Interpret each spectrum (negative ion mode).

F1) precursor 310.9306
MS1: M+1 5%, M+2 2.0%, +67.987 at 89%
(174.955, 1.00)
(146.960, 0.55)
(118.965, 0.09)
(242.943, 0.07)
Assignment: Reads as inorganic or metal-containing ion. Observed at 478 s. Energy setting: 40.

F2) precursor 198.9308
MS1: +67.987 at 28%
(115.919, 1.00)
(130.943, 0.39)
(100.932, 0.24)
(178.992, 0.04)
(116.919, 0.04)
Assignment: Reads as inorganic or metal-containing ion. Observed at 478 s. Energy setting: 40.

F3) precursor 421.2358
(225.185, 1.00) C14H25O2-
(78.958, 0.16) O3P-
(152.995, 0.09) C3H6O5P-
(253.217, 0.08) C16H29O2-
(196.037, 0.08)
(140.011, 0.05)
Assignment: Tentatively the lipid LPA 17:1 (C20H39O7P, [M-H]-). The spectrum may be mixed. Observed at 478 s. Energy setting: 40.

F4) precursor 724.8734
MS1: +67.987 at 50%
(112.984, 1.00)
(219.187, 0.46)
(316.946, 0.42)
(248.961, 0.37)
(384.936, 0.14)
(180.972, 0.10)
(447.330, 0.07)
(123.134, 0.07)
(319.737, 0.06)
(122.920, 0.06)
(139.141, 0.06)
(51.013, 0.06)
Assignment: Probably not a sample metabolite as such: salt cluster ion, C11H7O18F6Na8-. Observed at 479 s. Energy setting: 40.

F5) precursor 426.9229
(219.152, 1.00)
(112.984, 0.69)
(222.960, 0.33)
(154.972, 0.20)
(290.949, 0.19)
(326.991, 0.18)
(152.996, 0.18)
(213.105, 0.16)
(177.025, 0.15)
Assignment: Reads as inorganic or metal-containing ion. A better scan would help confirm this. The spectrum may be mixed. Observed at 479 s. Energy setting: 40.

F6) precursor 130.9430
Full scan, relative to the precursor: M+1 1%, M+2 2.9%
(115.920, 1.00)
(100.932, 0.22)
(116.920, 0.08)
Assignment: Reads as inorganic or metal-containing ion. Observed at 479 s. Energy setting: 40.

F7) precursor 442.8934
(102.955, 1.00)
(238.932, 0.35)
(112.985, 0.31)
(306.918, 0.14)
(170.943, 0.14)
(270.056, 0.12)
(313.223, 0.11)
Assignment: Reads as inorganic or metal-containing ion. The spectrum may be mixed. Observed at 479 s. Energy setting: 40.

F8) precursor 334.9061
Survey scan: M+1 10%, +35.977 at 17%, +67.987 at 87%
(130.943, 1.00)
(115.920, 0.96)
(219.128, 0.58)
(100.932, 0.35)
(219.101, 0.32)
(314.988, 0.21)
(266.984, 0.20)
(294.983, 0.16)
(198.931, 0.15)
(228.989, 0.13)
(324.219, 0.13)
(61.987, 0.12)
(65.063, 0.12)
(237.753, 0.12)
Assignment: Reads as inorganic or metal-containing ion. A better scan would help confirm this. Observed at 479 s. Energy setting: 40.

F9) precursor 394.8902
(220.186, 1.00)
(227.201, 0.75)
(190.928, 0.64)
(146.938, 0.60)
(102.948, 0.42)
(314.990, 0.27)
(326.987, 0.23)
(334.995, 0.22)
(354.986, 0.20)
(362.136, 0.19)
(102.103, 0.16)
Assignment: Reads as inorganic or metal-containing ion. A better scan would help confirm this. The spectrum may be mixed. Observed at 479 s. Energy setting: 40.

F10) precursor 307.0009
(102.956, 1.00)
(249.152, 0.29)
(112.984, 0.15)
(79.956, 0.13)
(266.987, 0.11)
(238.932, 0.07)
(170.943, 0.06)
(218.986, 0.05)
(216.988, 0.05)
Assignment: Reads as inorganic or metal-containing ion. The spectrum may be mixed. Observed at 479 s. Energy setting: 40.

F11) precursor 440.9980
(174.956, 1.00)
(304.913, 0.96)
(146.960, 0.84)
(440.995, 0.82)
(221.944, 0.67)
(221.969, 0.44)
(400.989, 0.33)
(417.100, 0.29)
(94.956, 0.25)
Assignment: Reads as inorganic or metal-containing ion. The spectrum may be mixed. Observed at 480 s. Energy setting: 40.

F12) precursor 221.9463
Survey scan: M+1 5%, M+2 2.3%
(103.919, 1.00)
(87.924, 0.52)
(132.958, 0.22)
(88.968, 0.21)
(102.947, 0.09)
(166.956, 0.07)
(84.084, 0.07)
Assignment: Reads as inorganic or metal-containing ion. Observed at 480 s. Energy setting: 40.

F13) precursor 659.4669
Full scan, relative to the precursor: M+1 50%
(253.217, 1.00) C16H29O2-
(255.233, 0.33) C16H31O2-
(659.461, 0.15) C36H68O8P- (precursor)
(221.272, 0.11)
(78.958, 0.09) O3P-
(423.252, 0.07) C20H40O7P-
(110.984, 0.05) CH4O4P-
Assignment: Likely formula C36H69O8P ([M-H]-, ion C36H68O8P-). Likely class: Glycerophospholipids. Observed at 480 s. Energy setting: 40.
Candidates for C36H69O8P [M-H]-, with the chance of each: CCCCC=CCCCCCCCCCC(=O)OC(COC(=O)CCCCCCCCCCCCCCC)COP(=O)(O)OC 29%; none of these 71%

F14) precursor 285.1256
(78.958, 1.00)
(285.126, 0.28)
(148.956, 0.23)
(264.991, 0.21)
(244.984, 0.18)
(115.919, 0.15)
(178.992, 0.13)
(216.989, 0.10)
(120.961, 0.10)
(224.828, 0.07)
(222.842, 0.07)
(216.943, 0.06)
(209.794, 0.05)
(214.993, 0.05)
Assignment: Best ion formula, uncertain: C14H22O4P-. The spectrum may be mixed. Observed at 480 s. Energy setting: 40.

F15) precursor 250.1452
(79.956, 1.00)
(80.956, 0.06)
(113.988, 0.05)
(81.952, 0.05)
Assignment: Reads as inorganic or metal-containing ion. The spectrum may be mixed. Observed at 480 s. Energy setting: 40.

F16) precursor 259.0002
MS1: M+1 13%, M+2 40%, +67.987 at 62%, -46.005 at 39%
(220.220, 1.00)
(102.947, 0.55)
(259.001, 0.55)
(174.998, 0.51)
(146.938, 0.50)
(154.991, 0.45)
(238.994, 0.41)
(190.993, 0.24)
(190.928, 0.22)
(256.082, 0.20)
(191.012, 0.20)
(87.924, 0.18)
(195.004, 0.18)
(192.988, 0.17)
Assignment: Probably not a sample metabolite as such: copper adduct ion, CuC6H11N3O3Na-. Observed at 481 s. Energy setting: 40.

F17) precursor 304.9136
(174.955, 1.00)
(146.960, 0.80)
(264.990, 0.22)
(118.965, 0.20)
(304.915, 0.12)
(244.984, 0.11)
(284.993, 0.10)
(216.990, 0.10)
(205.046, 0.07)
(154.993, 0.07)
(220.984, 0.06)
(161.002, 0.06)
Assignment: Reads as inorganic or metal-containing ion. The spectrum may be mixed. Observed at 481 s. Energy setting: 40.

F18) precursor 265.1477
(265.148, 1.00) C12H25O4S- (precursor)
(96.959, 0.84) HO4S-
(216.988, 0.17)
(112.984, 0.16)
(244.983, 0.12)
(178.991, 0.08)
(95.933, 0.06)
(196.869, 0.05)
(224.817, 0.05)
(224.998, 0.05)
(61.987, 0.05)
(224.839, 0.04)
(136.016, 0.04)
Assignment: [M-H]- of C12H26O4S; probably Dodecyl sulfate, CCCCCCCCCCCCOS(=O)(=O)O or a near isomer. Likely class: Organic sulfuric acids and derivatives. The spectrum may be mixed. Observed at 482 s. Energy setting: 40.
Candidates for C12H26O4S [M-H]-, with the chance of each: Dodecyl sulfate, CCCCCCCCCCCCOS(=O)(=O)O 88%; none of these 12%

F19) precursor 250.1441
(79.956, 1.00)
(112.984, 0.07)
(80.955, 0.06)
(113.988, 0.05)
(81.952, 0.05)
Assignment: Reads as inorganic or metal-containing ion. The spectrum may be mixed. Observed at 482 s. Energy setting: 40.

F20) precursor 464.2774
(267.233, 1.00) C17H31O2-
(464.283, 0.35)
(225.186, 0.21) C14H25O2-
(218.279, 0.19)
(78.958, 0.12) O3P-
(296.268, 0.11)
(293.841, 0.06)
(295.266, 0.06)
(116.970, 0.05)
Assignment: Likely the lipid LPE 17:1 (C22H44NO7P, [M-H]-). A better scan would help confirm this. The spectrum may be mixed. Observed at 482 s. Energy setting: 40.

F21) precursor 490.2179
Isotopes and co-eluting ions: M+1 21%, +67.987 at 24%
(225.185, 1.00) C14H25O2-
(422.231, 0.71)
(78.958, 0.20) O3P-
(196.037, 0.08)
(60.038, 0.07)
(152.996, 0.07)
(433.764, 0.07)
(68.948, 0.07)
(71.882, 0.06)
Assignment: Likely the lipid LPE 14:1 (C19H38NO7P, [M-H+HCOONa]-). This ion alone may not settle the call. Observed at 482 s. Energy setting: 40.

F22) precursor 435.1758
(267.233, 1.00)
(199.170, 0.51) C12H23O2-
(367.188, 0.27) C16H32O7P- loss of CHNaO2
(78.958, 0.14) O3P-
(167.010, 0.10)
(267.198, 0.08)
(110.983, 0.08)
(311.974, 0.05)
Assignment: Likely formula C16H33O7P ([M-H+HCOONa]-, ion C17H33NaO9P-). Likely class: Glycerophospholipids. This ion alone may not settle the call. The spectrum may be mixed. Observed at 482 s. Energy setting: 40.

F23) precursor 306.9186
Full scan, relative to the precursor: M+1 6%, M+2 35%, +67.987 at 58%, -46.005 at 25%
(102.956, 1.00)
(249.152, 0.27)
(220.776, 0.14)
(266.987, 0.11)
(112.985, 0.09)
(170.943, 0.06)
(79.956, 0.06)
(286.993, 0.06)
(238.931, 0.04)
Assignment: Reads as inorganic or metal-containing ion. Observed at 483 s. Energy setting: 40.

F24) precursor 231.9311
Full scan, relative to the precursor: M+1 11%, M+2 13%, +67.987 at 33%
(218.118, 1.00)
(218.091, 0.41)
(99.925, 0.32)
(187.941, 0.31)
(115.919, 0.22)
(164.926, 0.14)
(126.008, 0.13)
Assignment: Reads as inorganic or metal-containing ion. A better scan would help confirm this. Observed at 483 s. Energy setting: 40.

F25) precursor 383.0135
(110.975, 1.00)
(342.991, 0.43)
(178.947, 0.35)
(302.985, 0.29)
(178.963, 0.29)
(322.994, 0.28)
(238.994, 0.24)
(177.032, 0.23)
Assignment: Reads as inorganic or metal-containing ion. The spectrum may be mixed. Observed at 484 s. Energy setting: 40.

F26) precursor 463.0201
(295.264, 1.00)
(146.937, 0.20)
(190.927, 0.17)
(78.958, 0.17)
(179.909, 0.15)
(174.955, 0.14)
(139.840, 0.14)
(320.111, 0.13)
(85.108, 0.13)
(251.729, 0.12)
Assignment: Reads as inorganic or metal-containing ion. The spectrum may be mixed. Observed at 484 s. Energy setting: 40.

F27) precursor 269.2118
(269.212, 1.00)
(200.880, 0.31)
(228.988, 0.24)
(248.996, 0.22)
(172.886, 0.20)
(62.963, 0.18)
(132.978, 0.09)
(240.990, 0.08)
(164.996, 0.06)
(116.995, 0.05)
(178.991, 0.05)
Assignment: The ion is C16H29O3-. Possibly formed in the source. The spectrum may be mixed. Observed at 485 s. Energy setting: 40.

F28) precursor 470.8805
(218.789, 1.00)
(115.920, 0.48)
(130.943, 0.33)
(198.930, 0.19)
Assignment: Reads as inorganic or metal-containing ion. The spectrum may be mixed. Observed at 485 s. Energy setting: 40.

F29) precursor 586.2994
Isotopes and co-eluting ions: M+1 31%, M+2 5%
(227.201, 1.00) C14H27O2-
(586.300, 0.39) C25H49NO12P- (precursor)
(424.247, 0.31) C19H39NO7P-
(152.995, 0.21) C3H6O5P-
(78.958, 0.17) O3P-
(196.037, 0.10) C5H11NO5P-
(268.059, 0.06)
(122.000, 0.06) C2H5NO3P-
Assignment: Best ion formula, uncertain: C25H49NO12P-. Likely class: Glycerophospholipids. Observed at 485 s. Energy setting: 40.
Candidates for C25H50NO12P [M-H]-, with the chance of each: CCCCCCCCCCCCCC(=O)OCC(O)COP(=O)(O)OCCNCC1(O)OCC(O)C(O)C1O (in silico) 10%; none of these 90%

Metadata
Organism or sample type: Edwardsiella tarda
Acquired on: Agilent 6470A
Sample metadata: medium: M9 minimal medium; material: Bacterial cells; time: 5 h; treatment: exogenous L-arginine; strain: ATCC 15947; chromatography: Normal phase; Agilent ZORBAX Eclipse Plus C18 (100 x 2.1 mm, 3.5 µm)
Study: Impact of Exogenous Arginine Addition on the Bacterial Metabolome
